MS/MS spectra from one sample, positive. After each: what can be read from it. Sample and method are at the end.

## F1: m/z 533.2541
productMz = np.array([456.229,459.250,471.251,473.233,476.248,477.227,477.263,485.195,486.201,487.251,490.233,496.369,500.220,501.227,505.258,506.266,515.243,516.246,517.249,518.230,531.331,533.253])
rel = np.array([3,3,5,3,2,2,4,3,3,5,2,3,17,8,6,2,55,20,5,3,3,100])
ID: C33H33N4O3+; most likely C33H32N4O3 as [M+H]+. No structure assigned. Class: Tetrapyrroles and derivatives. (p = 0.75). Retention 8.2 min.
Peaks:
- 471.251: C32H31N4+ (CH2O3 lost)
- 473.233: C31H29N4O+ (C2H4O2 lost)
- 477.227: C30H29N4O2+ (C3H4O lost)
- 477.263: C31H33N4O+ (C2O2 lost)
- 485.195: C31H25N4O2+ (C2H8O lost)
- 500.220: C32H28N4O2+•
- 501.227: C32H29N4O2+ (CH4O lost)
- 505.258: C32H33N4O2+ (CO lost)
- 515.243: C33H31N4O2+ (H2O lost)
- 533.253: precursor

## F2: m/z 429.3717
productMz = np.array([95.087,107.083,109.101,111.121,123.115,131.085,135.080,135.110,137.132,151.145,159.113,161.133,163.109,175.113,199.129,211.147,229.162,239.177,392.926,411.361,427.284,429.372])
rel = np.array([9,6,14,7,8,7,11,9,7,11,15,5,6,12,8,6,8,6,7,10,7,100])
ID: Ion formula C29H49O2+; adduct and structure open. Retention 9.6 min.

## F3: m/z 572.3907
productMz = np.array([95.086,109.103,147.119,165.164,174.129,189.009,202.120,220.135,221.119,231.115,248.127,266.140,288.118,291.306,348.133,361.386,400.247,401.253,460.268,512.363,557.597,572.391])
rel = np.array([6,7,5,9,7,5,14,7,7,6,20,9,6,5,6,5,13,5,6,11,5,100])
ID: Small ions: 165.164 C12H21+, 95.086 C7H11+. No confident formula. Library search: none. Retention 9.6 min.

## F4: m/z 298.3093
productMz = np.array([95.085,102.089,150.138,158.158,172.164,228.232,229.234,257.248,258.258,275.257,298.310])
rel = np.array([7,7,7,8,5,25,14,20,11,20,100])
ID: Ion formula C19H40NO+; adduct and structure open. This scan alone may not settle the call. Retention 8.2 min.

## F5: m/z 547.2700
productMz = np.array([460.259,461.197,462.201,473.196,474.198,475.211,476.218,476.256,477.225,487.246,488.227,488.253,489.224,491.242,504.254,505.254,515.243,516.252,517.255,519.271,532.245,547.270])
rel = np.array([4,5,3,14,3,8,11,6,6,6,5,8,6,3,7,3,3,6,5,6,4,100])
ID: Mass differences fit CH4O to 515.243, C2H4O2 to 487.246. Formula candidates: C33H39O7+ (81% of fragment height); C28H44NaO7S+ (88% of fragment height). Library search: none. Retention 9.3 min.

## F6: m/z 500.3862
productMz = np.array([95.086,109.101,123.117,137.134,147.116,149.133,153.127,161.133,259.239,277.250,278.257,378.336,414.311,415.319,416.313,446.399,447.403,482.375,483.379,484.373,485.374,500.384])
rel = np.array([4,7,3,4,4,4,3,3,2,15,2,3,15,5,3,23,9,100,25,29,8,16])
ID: Mass differences fit H2O to 482.375. Small ions: 109.101 C8H13+. No confident formula. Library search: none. Retention 8.7 min.

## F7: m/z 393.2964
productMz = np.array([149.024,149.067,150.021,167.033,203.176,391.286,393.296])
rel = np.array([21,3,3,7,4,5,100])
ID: Best ion formula, uncertain: C22H42NaO4+. This scan alone may not settle the call. Retention 9.4 min.

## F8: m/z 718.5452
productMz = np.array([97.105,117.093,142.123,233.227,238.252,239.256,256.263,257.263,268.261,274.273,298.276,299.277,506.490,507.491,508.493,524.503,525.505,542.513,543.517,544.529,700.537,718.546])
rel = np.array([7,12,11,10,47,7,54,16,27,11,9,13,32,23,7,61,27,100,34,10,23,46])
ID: Best ion formula, uncertain: C39H76NO10+. (p = 0.83). Retention 9.3 min.
Peaks:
- 142.123: C8H16NO+
- 238.252: C16H32N+
- 256.263: C16H34NO+
- 268.261: C17H34NO+
- 274.273: C16H36NO2+
- 506.490: C33H64NO2+
- 507.491: C37H63+
- 524.503: C33H66NO3+
- 542.513: C33H68NO4+
- 544.529: C33H70NO4+
- 700.537: C39H74NO9+ (H2O lost)
- 718.546: precursor

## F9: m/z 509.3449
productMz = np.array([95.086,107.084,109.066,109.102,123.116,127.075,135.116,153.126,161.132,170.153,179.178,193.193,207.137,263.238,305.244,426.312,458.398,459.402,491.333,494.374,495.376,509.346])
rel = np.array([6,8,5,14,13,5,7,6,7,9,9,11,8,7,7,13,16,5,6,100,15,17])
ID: Small ions: 161.132 C12H17+, 135.116 C10H15+, 123.116 C9H15+, 95.086 C7H11+. No confident formula. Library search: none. Retention 8.9 min.

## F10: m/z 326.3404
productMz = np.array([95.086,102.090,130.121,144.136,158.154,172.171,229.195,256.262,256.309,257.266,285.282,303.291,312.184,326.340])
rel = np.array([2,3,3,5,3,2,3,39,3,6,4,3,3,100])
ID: Likely amylamine-C16:0, CCCCCCCCCCCCCCCC(=O)NCCCCC or a close isomer (C21H43NO, [M+H]+). This scan alone may not settle the call. (p = 0.75). Retention 9.1 min.
Peaks:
- 95.086: C7H11+
- 102.090: C5H12NO+
- 130.121: C7H16NO+
- 158.154: C9H20NO+
- 256.262: C16H34NO+ (C5H10 lost)
- 326.340: precursor
Structure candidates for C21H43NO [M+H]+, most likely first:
- 0.25 amylamine-C16:0, CCCCCCCCCCCCCCCC(=O)NCCCCC
- 0.05 N-dodecylnonanamide, CCCCCCCCCCCCNC(=O)CCCCCCCC
- 0.03 N-(3-methylbutyl)hexadecanamide, CCCCCCCCCCCCCCCC(=O)NCCC(C)C
- 0.67 not listed

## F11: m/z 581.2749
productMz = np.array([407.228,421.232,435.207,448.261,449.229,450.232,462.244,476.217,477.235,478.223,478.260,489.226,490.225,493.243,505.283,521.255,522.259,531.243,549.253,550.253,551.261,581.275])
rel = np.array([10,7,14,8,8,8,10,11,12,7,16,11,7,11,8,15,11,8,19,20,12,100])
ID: Mass differences fit CH2O to 551.261, C2H4O2 to 521.255. No confident formula. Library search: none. Retention 8.3 min.

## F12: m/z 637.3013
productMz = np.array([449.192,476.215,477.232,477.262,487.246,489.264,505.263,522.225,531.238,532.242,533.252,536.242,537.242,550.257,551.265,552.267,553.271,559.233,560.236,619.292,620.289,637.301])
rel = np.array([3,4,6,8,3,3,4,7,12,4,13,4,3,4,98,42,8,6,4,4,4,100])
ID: Best ion formula, uncertain: C37H41N4O6+. This scan alone may not settle the call. (p = 0.70). Retention 8.5 min.
Peaks:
- 477.232: C35H29N2+
- 522.225: C33H32NO5+
- 531.238: C33H31N4O3+
- 533.252: C33H33N4O3+
- 550.257: C35H36NO5+ (C2H5N3O lost)
- 551.265: C33H35N4O4+ (C4H6O2 lost)
- 559.233: C34H31N4O4+ (C3H10O2 lost)
- 619.292: C37H39N4O5+ (H2O lost)
- 637.301: precursor
Structure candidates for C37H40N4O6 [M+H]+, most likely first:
- 0.24 C=Cc1c2[nH]c(c1C)C=C1NC(=C3c4[nH]c(c(C)c4C(=O)C3C(=O)OC)C=c3[nH]c(c(C=O)c3CC)=C2)C(CCC(=O)OCC)C1C
- 0.05 C=Cc1c2[nH]c(c1C)C=C1NC(C3=C(C(=O)OC)C(=O)c4c3[nH]c(c4C)C=c3[nH]c(c(C=O)c3CC)=C2)C(CCC(=O)OCC)C1C
- 0.03 C=Cc1c2[nH]c(c1C)C=C1NC(=C3C(C(=O)OC)=C(O)c4c3[nH]c(c4C)C=c3[nH]c(c(C=O)c3CC)=C2)C(CCC(=O)OCC)C1C
- 0.68 not listed

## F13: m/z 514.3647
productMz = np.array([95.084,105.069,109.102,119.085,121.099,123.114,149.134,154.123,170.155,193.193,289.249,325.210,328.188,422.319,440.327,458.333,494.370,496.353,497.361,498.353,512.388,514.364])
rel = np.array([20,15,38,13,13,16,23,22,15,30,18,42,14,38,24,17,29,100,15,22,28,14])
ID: Mass differences fit H2O to 496.353. Small ions: 154.123 C9H16NO+, 119.085 C9H11+, 105.069 C8H9+. No confident formula. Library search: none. Retention 8.5 min.

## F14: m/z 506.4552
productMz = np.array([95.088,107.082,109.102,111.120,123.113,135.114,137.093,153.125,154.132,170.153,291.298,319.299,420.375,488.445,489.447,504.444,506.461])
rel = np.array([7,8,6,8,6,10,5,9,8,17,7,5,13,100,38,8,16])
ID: Mass differences fit H2O to 488.445. Small ions: 109.102 C8H13+. No confident formula. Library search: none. Retention 10.0 min.

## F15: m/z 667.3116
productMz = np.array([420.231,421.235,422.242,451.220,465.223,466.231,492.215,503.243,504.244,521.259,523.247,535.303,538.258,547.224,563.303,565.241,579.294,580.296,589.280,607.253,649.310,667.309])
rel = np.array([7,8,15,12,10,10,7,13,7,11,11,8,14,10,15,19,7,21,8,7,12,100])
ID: C38H43N4O7+; most likely C38H42N4O7 as [M+H]+. No structure assigned. This scan alone may not settle the call. (p = 0.87). Retention 9.2 min.
Peaks:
- 420.231: C30H30NO+
- 421.235: C27H33O4+
- 422.242: C25H32N3O3+
- 466.231: C26H32N3O5+
- 492.215: C32H30NO4+
- 504.244: C36H30N3+
- 521.259: C37H33N2O+
- 538.258: C34H36NO5+
- 563.303: C37H41NO4+•
- 565.241: C33H33N4O5+
- 579.294: C35H39N4O4+ (C3H4O3 lost)
- 589.280: C36H37N4O4+ (C2H6O3 lost)
- 607.253: C35H35N4O6+ (C3H8O lost)
- 667.309: precursor
Structure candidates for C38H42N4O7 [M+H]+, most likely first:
- 0.36 C=Cc1c(C)c2cc3nc(c4c5nc(cc6[nH]c(cc1[nH]2)c(C)c6CC)C(C)=C5C(=O)OC4(O)C(=O)OCC)C(CCC(=O)OCC)C3C
- 0.05 COC(=O)CCC1=C(C)C2=NC1=CC1=NC(=Cc3[nH]c(c(=C(C)O)c3C)=CC3=NC(=C2)C(CCC(=O)OC)=C3C)C(C)=C1CCC(=O)OC
- 0.03 CCOC(=O)CC(O)=c1c(C)c2[nH]c1=CC1=NC(=CC3=NC(=CC4=NC(=C2)C(C)=C4CCC(=O)OC)C(CCC(=O)OC)=C3C)C(C)=C1C
- 0.56 not listed

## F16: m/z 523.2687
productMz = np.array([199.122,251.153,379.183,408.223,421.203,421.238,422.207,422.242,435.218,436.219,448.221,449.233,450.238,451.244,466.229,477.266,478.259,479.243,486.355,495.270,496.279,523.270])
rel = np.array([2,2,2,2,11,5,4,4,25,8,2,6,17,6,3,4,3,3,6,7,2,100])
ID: C32H35N4O3+; most likely C32H34N4O3 as [M+H]+. No structure assigned. Class: Tetrapyrroles and derivatives. (p = 0.85). Retention 8.2 min.
Peaks:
- 199.122: C13H15N2+
- 251.153: C17H19N2+
- 421.238: C28H29N4+
- 450.238: C29H30N4O+•
- 479.243: C30H31N4O2+ (C2H4O lost)
- 523.270: precursor

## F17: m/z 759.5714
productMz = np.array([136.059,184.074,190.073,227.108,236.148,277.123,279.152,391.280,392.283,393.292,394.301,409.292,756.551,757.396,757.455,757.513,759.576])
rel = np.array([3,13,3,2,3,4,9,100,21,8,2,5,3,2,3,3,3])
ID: Best ion formula, uncertain: C44H80NaO8+. (p = 0.78). Retention 9.5 min.
Peaks:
- 391.280: C22H40NaO4+
- 759.576: precursor

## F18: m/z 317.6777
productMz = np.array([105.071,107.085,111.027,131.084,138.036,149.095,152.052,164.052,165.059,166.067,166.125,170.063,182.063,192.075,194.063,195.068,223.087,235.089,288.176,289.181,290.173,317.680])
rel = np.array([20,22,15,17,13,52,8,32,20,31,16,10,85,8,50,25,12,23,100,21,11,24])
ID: Small ions: 107.085 C8H11+. No confident formula. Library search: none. Retention 8.2 min.

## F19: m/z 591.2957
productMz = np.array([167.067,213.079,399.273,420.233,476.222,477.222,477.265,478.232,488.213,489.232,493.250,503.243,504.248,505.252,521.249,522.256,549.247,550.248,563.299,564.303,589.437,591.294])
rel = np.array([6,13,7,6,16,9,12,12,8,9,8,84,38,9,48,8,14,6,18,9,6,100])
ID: Mass differences fit CO to 563.299, C3H6 to 549.247. No confident formula. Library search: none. Retention 9.9 min.

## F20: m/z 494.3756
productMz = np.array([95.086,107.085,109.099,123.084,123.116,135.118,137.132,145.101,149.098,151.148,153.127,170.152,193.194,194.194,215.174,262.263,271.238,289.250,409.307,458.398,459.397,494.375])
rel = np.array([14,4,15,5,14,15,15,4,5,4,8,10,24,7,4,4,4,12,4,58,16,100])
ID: Mass differences fit HCl to 458.398. Small ions: 151.148 C11H19+, 145.101 C11H13+, 137.132 C10H17+, 123.116 C9H15+, 107.085 C8H11+, 95.086 C7H11+. No confident formula. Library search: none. Retention 9.3 min.

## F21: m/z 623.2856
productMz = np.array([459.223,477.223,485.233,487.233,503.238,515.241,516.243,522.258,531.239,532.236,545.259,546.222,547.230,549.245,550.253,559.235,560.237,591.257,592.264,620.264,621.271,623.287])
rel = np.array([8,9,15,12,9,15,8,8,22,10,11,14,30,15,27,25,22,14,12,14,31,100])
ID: Best ion formula, uncertain: C36H39N4O6+. (p = 0.58). Retention 8.1 min.
Peaks:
- 459.223: C23H31N4O6+
- 487.233: C28H31N4O4+
- 503.238: C29H33N3O5+•
- 531.239: C33H31N4O3+ (C3H8O3 lost)
- 532.236: C34H32N2O4+•
- 546.222: C33H30N4O4+•
- 547.230: C33H31N4O4+ (C3H8O2 lost)
- 559.235: C34H31N4O4+ (C2H8O2 lost)
- 591.257: C35H35N4O5+ (CH4O lost)
- 592.264: C35H36N4O5+•
- 623.287: precursor
Structure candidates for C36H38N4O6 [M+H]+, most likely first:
- 0.20 C=Cc1c2[nH]c(c1C)C=C1NC(=C3c4[nH]c(c(C)c4C(=O)C3C(=O)OC)C=c3[nH]c(c(C=O)c3CC)=C2)C(CCC(=O)OC)C1C
- 0.80 not listed

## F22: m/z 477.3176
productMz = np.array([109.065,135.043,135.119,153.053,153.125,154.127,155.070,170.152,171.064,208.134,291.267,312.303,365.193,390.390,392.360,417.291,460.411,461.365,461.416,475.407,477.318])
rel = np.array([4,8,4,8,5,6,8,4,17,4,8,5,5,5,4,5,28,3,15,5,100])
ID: Best ion formula, uncertain: C26H46NaO6+. This scan alone may not settle the call. Retention 9.4 min.

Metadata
Source: Alcyonacea (coral)
Mass spectrometer: maXis 4G
Preparation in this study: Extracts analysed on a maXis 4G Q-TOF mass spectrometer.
Material: coral extract
Method: maXis 4G, LC-MS/MS
Project: SIO coral
